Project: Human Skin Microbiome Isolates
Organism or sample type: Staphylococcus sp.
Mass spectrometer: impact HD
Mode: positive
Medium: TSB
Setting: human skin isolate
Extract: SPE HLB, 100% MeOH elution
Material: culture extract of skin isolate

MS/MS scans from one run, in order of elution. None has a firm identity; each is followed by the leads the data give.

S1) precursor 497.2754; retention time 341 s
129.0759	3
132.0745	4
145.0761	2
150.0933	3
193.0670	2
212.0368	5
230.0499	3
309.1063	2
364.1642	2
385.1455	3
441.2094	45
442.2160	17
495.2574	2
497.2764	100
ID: Ion formula probably C26H34N8NaO+. This scan alone may not settle the call.

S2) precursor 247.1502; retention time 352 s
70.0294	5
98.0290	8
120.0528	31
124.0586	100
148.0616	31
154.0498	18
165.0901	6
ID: No annotation.

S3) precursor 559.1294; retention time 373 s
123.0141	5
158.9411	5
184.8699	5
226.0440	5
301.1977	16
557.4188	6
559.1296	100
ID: Ion formula probably C26H25ClN6NaO3S+. This scan alone may not settle the call.
